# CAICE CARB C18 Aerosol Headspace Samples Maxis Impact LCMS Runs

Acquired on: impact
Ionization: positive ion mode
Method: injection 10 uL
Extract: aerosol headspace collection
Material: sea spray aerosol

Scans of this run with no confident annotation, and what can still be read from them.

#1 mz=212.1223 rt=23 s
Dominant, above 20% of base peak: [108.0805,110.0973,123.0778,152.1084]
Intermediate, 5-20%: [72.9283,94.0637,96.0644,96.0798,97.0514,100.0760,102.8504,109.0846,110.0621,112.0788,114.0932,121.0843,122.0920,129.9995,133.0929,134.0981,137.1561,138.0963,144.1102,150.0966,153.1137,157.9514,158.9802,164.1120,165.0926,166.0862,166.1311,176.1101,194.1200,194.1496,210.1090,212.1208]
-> Fragments with one fitting formula: 121.0843 C5H13O3+, 110.0973 C7H12N+.

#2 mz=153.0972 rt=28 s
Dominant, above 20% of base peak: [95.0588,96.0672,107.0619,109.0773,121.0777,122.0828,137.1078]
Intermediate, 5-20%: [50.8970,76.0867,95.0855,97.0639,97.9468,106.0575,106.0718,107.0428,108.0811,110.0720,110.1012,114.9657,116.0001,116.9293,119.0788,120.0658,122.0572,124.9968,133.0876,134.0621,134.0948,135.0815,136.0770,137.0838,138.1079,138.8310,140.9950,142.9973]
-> Fragments with one fitting formula: 76.0867 C2H10N3+.

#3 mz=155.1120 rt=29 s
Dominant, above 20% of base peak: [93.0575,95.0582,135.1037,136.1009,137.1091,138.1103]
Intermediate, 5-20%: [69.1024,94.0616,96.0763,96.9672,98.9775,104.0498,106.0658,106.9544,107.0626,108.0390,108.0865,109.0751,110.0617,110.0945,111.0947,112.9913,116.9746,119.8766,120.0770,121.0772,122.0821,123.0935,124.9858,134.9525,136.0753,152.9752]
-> Not annotated.

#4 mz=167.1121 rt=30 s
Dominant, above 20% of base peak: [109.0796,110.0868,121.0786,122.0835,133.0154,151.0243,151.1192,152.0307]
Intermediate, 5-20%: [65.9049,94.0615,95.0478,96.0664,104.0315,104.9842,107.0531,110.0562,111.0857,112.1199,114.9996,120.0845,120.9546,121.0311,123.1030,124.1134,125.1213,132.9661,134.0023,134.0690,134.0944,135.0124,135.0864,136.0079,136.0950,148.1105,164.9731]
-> Precursor loses CH4O to 135.0864. Fragments with one fitting formula: 136.0950 C5H14NO3+.

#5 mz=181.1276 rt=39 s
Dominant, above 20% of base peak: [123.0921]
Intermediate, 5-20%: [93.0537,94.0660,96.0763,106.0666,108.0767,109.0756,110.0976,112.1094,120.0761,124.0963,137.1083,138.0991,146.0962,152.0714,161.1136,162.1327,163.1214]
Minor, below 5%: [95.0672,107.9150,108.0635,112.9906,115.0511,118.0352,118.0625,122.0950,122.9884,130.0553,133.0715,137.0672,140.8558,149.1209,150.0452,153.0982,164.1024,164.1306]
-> Unknown.

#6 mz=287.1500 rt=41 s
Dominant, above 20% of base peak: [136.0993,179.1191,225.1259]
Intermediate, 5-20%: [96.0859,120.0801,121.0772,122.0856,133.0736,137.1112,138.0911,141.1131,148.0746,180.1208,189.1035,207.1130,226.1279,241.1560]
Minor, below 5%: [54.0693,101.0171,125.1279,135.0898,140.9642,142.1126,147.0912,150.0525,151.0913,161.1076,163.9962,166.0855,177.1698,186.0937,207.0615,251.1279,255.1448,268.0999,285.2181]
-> Ranked ion formulas (unconfirmed): C15H19N4O2+ 0.43.

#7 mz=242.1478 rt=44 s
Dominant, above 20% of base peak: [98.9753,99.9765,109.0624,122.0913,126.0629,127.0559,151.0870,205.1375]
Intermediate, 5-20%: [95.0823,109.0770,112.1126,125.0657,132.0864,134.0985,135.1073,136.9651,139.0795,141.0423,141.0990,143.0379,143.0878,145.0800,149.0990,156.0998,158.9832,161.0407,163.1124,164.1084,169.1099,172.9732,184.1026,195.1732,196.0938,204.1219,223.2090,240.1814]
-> Precursor loses C3H9NO2 to 151.0870. Fragments with one fitting formula: 112.1126 C7H14N+.

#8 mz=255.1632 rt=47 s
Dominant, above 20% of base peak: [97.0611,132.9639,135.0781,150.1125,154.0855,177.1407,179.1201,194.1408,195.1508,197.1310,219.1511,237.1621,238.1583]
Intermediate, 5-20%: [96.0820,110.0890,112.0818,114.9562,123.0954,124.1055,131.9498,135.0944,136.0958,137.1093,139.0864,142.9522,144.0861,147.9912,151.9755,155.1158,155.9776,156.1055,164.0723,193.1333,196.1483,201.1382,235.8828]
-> Fragments with one fitting formula: 136.0958 C5H14NO3+, 96.0820 C6H10N+.

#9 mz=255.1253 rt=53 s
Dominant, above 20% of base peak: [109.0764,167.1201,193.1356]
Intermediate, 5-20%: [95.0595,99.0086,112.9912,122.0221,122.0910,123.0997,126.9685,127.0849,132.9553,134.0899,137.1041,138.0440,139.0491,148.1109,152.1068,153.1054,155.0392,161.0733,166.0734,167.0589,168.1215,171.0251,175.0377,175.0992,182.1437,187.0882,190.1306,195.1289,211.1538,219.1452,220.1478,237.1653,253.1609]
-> Fragments with one fitting formula: 99.0086 C4H3O3+.

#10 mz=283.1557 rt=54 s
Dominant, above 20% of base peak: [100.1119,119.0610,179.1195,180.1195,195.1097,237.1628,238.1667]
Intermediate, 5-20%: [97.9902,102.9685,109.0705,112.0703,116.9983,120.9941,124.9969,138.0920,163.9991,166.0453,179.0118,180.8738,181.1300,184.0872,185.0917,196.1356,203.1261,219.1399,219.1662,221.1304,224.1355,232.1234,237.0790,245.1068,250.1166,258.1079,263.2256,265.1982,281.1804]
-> Precursor loses CH2O2 + H2O to 219.1399. Fragments with one fitting formula: 100.1119 C6H14N+.

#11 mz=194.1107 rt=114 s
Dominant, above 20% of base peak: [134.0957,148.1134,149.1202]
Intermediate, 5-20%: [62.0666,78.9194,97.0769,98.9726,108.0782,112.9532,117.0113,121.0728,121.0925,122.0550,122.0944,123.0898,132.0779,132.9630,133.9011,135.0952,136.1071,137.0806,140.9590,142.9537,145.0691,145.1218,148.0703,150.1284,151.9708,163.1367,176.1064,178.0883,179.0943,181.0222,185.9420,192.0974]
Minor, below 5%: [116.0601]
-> Unassigned.

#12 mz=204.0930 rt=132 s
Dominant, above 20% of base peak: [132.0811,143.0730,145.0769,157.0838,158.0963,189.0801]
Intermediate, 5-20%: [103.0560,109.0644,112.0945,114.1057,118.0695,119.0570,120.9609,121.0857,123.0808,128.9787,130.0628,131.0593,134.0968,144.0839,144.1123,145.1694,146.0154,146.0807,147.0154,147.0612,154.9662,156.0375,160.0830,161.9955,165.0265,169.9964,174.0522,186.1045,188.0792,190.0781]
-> Unknown.

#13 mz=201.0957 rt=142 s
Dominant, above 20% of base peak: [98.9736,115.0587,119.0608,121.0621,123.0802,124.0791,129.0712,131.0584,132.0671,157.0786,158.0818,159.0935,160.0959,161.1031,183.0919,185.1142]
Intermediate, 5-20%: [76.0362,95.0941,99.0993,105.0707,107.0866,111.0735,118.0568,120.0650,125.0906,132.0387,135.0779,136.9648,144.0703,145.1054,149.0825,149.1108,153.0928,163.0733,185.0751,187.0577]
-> Precursor loses CH4S to 153.0928. Fragments with one fitting formula: 107.0866 C8H11+.

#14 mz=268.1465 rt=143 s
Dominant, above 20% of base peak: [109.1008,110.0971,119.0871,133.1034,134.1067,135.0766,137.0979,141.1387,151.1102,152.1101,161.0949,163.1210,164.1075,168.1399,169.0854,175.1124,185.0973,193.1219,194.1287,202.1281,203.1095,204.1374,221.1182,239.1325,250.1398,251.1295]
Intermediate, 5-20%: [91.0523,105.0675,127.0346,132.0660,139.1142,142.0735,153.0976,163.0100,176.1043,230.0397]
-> Fragments with one fitting formula: 141.1387 C8H17N2+, 137.0979 C9H13O+, 110.0971 C7H12N+. Ranked ion formulas (unconfirmed): C13H22N3OS+ 0.43.

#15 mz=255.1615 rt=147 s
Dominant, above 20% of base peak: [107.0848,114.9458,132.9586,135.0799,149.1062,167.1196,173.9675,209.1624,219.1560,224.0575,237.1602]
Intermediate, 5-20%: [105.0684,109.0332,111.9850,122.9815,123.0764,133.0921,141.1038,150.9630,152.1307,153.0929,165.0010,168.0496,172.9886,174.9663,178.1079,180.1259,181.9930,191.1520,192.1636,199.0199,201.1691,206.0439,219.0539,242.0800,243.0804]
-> Not annotated.

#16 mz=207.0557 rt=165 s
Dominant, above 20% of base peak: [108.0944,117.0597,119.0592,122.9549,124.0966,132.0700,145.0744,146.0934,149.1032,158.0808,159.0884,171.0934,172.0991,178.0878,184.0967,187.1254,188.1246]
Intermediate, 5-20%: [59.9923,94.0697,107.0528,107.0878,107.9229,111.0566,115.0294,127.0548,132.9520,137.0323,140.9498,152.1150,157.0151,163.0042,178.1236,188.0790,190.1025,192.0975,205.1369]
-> Fragments with one fitting formula: 111.0566 C5H7N2O+.
